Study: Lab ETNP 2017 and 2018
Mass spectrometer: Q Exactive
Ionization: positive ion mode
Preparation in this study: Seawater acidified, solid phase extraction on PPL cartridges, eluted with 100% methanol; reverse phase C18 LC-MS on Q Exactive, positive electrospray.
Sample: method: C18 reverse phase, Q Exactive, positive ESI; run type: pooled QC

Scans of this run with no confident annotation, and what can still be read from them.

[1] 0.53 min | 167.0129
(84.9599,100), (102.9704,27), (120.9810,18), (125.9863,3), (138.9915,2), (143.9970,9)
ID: Reads as inorganic or metal-containing ion.

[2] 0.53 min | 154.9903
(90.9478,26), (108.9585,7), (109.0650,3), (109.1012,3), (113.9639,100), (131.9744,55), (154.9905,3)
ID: Likely iron adduct ion: FeC4H7N2O+.

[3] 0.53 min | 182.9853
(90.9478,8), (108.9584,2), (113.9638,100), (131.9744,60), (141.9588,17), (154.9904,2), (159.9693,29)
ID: Reads as inorganic or metal-containing ion.

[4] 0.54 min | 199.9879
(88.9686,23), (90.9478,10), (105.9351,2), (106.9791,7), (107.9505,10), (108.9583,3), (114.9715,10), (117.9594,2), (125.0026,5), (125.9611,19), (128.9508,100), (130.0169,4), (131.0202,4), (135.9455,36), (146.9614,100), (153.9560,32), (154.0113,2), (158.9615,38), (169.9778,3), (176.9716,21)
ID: Reads as inorganic or metal-containing ion.

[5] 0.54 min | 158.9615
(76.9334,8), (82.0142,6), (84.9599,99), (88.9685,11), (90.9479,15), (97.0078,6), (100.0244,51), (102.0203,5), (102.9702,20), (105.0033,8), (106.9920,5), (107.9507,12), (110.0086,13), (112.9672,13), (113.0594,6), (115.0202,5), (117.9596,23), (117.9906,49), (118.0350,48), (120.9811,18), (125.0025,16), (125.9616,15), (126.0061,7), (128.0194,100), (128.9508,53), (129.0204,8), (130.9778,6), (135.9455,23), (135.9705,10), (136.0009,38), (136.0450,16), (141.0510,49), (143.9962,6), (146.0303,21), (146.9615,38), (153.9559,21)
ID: Reads as inorganic or metal-containing ion. A better scan would help confirm this.

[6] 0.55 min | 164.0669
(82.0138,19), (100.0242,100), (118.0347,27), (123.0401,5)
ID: Likely magnesium adduct ion: MgC6H10N3O+.

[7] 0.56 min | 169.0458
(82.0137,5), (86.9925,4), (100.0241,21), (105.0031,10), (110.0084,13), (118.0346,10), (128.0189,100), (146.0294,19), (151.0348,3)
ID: Likely magnesium adduct ion: MgC5H9N2O3+.

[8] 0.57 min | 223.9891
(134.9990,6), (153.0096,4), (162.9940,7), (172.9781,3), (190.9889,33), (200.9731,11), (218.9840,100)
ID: Reads as metal adduct ion.

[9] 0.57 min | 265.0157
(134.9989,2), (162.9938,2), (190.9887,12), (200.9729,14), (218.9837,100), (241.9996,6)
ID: Reads as metal adduct ion.

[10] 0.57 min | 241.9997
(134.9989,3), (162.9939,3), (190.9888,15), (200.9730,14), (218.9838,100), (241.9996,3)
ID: Reads as inorganic or metal-containing ion.

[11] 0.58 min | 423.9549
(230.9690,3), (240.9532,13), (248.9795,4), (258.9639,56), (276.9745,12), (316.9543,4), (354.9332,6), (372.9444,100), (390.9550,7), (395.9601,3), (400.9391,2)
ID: Reads as inorganic or metal-containing ion.

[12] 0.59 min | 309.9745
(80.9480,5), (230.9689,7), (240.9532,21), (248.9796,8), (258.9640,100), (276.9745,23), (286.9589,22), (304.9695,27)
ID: Reads as inorganic or metal-containing ion.

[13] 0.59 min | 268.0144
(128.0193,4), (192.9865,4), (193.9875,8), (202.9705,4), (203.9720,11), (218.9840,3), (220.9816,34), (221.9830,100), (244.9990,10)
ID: Reads as inorganic or metal-containing ion.

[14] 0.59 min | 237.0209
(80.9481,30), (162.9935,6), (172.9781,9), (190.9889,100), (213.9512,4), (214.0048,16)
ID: Reads as metal adduct ion.

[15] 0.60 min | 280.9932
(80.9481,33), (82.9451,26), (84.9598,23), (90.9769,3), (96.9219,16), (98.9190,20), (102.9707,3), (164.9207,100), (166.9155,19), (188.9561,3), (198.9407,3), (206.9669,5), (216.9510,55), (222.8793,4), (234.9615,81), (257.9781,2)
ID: Reads as inorganic or metal-containing ion.
